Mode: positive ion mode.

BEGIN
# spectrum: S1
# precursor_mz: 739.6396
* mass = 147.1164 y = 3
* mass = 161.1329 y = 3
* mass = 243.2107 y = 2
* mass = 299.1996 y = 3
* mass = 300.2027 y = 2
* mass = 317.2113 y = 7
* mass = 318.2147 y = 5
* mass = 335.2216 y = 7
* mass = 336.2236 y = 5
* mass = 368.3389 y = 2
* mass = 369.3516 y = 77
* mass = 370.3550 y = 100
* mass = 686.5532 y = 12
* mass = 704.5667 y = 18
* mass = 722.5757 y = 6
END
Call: Ion formula probably C52H83O2+. Much of the strong signal is not assigned to this ion. Eluted at 449 s.

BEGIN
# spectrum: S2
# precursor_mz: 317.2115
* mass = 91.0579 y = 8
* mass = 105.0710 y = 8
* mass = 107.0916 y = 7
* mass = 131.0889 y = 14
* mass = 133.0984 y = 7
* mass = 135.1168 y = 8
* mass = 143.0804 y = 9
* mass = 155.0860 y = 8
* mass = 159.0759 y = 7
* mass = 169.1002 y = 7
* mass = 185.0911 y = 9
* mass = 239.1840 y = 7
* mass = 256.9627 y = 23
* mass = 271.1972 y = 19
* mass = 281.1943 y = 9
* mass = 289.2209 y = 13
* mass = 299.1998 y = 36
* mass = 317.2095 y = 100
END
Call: Composition C20H29O3+; not identified further. Eluted at 451 s.

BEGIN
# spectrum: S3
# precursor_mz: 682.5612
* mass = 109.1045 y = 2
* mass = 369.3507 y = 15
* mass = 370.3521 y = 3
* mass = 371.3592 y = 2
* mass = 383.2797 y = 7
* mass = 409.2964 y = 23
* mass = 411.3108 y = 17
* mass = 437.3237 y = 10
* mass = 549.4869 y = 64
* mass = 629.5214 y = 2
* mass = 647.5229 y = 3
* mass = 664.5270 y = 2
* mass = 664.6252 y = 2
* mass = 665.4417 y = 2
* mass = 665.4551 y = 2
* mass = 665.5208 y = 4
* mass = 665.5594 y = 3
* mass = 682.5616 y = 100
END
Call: Ion formula probably C40H76NO7+. Eluted at 452 s.

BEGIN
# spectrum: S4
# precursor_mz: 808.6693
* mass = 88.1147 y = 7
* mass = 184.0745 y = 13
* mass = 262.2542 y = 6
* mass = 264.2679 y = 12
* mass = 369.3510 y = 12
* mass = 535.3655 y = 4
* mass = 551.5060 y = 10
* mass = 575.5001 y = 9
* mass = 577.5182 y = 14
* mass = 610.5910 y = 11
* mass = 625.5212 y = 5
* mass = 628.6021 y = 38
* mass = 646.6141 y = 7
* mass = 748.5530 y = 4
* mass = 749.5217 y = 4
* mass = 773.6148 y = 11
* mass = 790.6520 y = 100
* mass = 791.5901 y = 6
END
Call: A weak lead: HexCer 42:2;O3, C48H91NO9, [M+H-H2O]+. Eluted at 453 s.

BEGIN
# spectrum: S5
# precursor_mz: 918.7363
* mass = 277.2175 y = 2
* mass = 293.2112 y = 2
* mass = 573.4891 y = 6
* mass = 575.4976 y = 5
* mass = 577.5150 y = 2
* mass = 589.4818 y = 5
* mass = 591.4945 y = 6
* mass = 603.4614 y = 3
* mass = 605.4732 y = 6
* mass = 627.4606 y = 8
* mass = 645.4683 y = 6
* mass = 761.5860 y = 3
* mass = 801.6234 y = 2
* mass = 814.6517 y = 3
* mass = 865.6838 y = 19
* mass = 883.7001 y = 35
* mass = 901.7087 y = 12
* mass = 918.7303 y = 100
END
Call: Neutral losses: NH3 to 901.7087, H2O + NH3 to 883.7001. Eluted at 453 s.

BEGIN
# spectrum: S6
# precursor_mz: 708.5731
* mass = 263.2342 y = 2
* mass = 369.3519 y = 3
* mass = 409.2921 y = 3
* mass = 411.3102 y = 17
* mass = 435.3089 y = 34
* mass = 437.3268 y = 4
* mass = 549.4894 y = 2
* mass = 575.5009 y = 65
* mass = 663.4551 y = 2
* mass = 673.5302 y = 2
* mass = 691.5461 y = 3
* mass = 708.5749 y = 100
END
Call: Ion C42H78NO7+, likely [M+NH4]+ of C42H74O7; structure open. Likely class: Glycerolipids. Eluted at 457 s.

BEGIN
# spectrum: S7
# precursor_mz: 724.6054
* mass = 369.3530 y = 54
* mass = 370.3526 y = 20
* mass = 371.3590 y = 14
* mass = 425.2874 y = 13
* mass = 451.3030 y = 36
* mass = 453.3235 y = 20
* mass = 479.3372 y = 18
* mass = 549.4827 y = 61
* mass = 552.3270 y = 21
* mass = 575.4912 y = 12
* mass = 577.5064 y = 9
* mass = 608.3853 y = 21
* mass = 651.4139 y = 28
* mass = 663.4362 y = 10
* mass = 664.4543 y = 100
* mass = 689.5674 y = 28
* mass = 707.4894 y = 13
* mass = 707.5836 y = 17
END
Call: Neutral losses: NH3 to 707.5836, H2O + NH3 to 689.5674. Eluted at 457 s.

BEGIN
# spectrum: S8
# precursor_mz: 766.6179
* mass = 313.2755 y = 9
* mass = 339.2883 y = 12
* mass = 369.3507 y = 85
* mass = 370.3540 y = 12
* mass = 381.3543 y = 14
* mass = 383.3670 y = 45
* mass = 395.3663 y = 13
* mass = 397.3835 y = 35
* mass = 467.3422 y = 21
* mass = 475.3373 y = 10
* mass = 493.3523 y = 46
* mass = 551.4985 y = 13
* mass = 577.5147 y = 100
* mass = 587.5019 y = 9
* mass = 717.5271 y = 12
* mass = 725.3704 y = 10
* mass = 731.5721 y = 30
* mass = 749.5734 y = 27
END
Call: Unassigned. Eluted at 457 s.

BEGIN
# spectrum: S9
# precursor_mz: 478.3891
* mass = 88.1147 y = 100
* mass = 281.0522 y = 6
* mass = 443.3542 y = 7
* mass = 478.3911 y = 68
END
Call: Ion formula probably C29H52NO4+. Much of the strong signal is not assigned to this ion. Eluted at 459 s.

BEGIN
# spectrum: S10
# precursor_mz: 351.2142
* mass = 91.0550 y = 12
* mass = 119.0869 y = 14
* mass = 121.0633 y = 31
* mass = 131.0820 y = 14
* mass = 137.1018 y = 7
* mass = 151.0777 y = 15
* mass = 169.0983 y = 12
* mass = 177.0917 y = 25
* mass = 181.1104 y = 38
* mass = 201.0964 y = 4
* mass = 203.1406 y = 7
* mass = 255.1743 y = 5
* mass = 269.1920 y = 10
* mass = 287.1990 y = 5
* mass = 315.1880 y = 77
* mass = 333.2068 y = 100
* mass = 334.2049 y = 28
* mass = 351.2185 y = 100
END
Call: Composition C20H31O5+; not identified further. This scan alone may not settle the call. Eluted at 461 s.

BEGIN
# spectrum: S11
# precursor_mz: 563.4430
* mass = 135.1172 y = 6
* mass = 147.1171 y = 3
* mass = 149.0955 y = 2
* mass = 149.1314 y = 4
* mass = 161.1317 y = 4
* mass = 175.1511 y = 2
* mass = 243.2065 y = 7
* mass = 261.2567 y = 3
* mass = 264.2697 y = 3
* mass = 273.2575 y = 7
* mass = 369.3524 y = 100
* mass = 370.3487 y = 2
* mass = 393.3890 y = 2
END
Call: [M+H]+ of C38H58O3; a weak lead is CCCCOc1ccc(C(=O)OC2CCC3(C)C(=CCC4C3CCC3(C)C(C(C)CCCC(C)C)CCC43)C2)cc1 or something close to it. Likely class: Steroids and steroid derivatives. Eluted at 461 s.
Candidates for C38H58O3 [M+H]+, with the chance of each: CCCCOc1ccc(C(=O)OC2CCC3(C)C(=CCC4C3CCC3(C)C(C(C)CCCC(C)C)CCC43)C2)cc1 (31%) | CCCCCCCCC1CCC2C3CC=C4CC(OC(=O)c5ccc(OCCCC)cc5)CCC4(C)C3CCC12C (in silico) (5%) | CCCCc1ccc(C(=O)OOC2CCC3(C)C(=CCC4C3CCC3(C)C(C(C)CCCC(C)C)CCC43)C2)cc1 (3%) | none of these (61%)

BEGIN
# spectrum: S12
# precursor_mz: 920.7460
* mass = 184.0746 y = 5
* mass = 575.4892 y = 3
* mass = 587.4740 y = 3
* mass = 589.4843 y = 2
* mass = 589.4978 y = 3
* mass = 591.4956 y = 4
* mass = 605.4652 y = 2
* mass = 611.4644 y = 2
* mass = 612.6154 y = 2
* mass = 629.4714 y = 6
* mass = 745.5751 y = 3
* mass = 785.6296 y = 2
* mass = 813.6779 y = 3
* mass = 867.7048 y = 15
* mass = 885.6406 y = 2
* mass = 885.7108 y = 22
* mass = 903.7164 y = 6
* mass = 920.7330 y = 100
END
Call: Neutral losses: H2O + NH3 to 885.7108. Ion formula probably C55H102NO9+. This scan alone may not settle the call. Eluted at 463 s.

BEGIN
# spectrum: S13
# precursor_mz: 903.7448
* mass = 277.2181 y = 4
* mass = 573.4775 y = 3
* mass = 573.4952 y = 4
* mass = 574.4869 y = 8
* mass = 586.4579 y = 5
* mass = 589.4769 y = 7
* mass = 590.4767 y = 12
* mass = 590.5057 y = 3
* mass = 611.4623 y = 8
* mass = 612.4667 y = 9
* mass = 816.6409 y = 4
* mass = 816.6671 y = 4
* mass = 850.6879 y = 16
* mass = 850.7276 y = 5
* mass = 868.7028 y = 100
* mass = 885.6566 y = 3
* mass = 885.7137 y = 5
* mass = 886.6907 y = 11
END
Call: Ion formula probably C55H100NO8+. What was isolated is the M+1 isotope of that ion. Eluted at 466 s.

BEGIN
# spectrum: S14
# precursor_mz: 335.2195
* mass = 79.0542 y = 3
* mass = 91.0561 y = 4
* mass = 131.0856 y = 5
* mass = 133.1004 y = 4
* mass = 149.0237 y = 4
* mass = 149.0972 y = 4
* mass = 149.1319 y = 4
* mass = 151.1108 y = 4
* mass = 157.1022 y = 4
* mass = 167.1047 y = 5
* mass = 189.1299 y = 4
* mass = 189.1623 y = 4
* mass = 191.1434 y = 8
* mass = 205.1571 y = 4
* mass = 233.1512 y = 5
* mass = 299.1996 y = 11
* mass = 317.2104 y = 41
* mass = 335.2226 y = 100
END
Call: Neutral losses: H2O to 317.2104, 2 H2O to 299.1996. Ion C20H31O4+, likely [M+H]+ of C20H30O4; structure open. Eluted at 467 s.

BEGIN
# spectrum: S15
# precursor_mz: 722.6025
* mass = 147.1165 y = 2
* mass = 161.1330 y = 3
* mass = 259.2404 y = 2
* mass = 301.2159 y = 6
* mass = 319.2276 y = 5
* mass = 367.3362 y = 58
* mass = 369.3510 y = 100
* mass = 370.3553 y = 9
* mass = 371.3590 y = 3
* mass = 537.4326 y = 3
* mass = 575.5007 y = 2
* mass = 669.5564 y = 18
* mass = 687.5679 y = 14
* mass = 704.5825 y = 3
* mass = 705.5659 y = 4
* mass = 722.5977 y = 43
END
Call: Neutral losses: H2O + NH3 to 687.5679. Probably CE 20:4;O2, C47H76O4, as [M+NH4]+. Eluted at 470 s.

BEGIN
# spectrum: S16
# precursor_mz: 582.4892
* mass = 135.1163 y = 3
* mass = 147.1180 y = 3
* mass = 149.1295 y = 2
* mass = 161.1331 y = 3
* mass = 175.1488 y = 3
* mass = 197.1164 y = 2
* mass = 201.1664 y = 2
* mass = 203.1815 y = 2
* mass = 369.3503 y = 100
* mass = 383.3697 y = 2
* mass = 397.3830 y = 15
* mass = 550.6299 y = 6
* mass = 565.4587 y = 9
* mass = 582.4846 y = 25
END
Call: Ion C38H64NO3+, likely [M+NH4]+ of C38H60O3; structure open. Likely class: Steroids and steroid derivatives. Eluted at 475 s.
Candidates for C38H60O3 [M+NH4]+, with the chance of each: CC(C)CCCC(C)C1CCC2C3CC=C4CC(OC(=O)C56CC7CC(CC(C7)C5O)C6)CCC4(C)C3CCC12C (in silico) (7%) | CCCCCCc1ccc(C(=O)OC2CCC3(C)C(=CCC4C3CCC3(C)C(C(C)CCCC(C)C)CCC43)C2)o1 (in silico) (4%) | none of these (89%)

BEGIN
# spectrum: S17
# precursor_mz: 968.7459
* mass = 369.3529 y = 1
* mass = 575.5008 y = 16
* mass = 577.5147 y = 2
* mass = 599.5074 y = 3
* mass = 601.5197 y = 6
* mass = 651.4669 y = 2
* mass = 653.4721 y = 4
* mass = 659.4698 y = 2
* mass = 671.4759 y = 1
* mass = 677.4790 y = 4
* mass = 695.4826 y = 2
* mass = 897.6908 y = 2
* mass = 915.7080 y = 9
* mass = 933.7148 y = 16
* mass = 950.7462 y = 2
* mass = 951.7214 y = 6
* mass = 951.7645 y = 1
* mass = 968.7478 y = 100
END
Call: Neutral losses: NH3 to 951.7214, H2O + NH3 to 933.7148. Ion formula probably C59H103NO7P+. Another ion of the same compound would help confirm this. Eluted at 477 s.

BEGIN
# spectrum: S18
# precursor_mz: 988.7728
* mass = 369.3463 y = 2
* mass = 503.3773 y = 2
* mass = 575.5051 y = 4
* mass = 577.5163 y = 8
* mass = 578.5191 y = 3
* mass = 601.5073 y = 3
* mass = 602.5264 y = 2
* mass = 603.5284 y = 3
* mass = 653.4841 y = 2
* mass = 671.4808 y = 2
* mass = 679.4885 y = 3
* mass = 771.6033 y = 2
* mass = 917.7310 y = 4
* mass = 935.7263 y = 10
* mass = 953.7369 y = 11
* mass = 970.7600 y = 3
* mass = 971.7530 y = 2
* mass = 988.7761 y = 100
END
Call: Neutral losses: NH3 to 971.7530, H2O + NH3 to 953.7369. Eluted at 479 s.

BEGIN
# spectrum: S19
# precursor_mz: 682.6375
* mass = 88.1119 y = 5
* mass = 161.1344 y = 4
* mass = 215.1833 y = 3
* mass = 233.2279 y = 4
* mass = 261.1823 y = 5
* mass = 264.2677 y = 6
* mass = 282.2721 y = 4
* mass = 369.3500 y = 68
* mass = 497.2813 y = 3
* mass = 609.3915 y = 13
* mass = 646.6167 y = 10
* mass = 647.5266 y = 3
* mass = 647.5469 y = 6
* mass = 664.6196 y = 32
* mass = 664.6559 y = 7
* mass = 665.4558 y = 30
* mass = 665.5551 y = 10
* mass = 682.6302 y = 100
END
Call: Neutral losses: 2 H2O to 646.6167. Ion formula probably C42H84NO5+. This scan alone may not settle the call. Eluted at 480 s.

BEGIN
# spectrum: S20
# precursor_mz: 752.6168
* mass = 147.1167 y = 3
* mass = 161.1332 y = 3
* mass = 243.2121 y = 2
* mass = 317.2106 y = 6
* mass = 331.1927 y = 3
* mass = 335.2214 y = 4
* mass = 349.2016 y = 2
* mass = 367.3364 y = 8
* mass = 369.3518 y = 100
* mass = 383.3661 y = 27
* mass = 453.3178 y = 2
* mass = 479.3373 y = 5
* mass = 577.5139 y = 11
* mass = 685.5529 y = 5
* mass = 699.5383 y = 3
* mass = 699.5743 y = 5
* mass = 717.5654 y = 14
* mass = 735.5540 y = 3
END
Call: Ion formula probably C48H82NO5+. Eluted at 481 s.

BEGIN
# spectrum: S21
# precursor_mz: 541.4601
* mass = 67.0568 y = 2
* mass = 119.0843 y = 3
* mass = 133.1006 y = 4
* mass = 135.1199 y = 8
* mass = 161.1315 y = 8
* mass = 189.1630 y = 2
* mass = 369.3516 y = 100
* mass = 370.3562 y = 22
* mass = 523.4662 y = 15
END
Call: Ion formula probably C36H61O3+. Likely class: Steroids and steroid derivatives. This scan alone may not settle the call. Eluted at 482 s.
Candidates for C36H60O3 [M+H]+, with the chance of each: CC(C)CCCC(C)C1CCC2C3CC=C4CC(OC(=O)CCCCCCCC=O)CCC4(C)C3CCC12C (24%) | CC(=O)CCCCCCC(=O)OC1CCC2(C)C(=CCC3C2CCC2(C)C(C(C)CCCC(C)C)CCC32)C1 (8%) | none of these (68%)

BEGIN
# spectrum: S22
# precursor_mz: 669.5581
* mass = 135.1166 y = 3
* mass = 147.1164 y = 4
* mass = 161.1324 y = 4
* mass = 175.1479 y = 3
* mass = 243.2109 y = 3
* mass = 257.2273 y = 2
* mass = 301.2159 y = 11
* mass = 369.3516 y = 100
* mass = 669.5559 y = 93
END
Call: Ranked ion formulas (unconfirmed): C47H73O2+ (score 0.34, explains 90%). Eluted at 483 s.

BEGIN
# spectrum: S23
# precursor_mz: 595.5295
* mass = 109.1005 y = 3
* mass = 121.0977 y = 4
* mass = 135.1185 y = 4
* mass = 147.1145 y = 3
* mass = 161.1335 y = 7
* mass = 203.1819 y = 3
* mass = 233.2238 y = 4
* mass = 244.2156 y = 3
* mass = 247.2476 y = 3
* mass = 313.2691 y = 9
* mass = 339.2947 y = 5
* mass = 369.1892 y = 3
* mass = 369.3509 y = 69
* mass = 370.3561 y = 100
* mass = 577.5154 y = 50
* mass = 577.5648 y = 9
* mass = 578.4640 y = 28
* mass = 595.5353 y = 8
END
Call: Composition C37H71O5+; not identified further. This scan alone may not settle the call. Much of the strong signal is not assigned to this ion. Eluted at 485 s.

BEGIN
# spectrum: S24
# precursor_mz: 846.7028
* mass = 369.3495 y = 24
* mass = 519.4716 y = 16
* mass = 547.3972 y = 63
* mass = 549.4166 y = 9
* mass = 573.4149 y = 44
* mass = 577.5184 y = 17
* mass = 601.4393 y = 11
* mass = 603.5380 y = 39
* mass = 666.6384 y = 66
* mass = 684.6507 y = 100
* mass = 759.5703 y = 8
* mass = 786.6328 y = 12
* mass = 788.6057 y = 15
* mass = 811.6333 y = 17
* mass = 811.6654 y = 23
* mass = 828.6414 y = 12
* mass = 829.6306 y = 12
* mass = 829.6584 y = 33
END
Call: Neutral losses: H2O + NH3 to 811.6654, C6H10O5 to 684.6507, C6H12O6 to 666.6384. Composition C48H96NO10+; not identified further. This scan alone may not settle the call. Eluted at 486 s.

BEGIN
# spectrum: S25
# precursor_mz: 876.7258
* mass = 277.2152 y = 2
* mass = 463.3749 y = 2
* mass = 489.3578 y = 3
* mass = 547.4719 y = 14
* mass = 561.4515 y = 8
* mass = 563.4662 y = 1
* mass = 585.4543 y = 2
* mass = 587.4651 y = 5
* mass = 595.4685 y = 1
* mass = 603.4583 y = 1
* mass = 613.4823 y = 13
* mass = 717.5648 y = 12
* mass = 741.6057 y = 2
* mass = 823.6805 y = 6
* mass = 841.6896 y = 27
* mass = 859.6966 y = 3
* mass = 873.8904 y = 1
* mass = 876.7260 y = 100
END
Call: Neutral losses: H2O + NH3 to 841.6896. Ion formula probably C53H98NO8+. Eluted at 489 s.

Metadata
Organism or sample type: Rattus norvegicus
Treatment: ad libitum feeding
Method: reversed phase LC-QTOF
Time: 52 weeks of diet
Genotype: low capacity runner
Material: plasma
Feeding state: Fed
Study: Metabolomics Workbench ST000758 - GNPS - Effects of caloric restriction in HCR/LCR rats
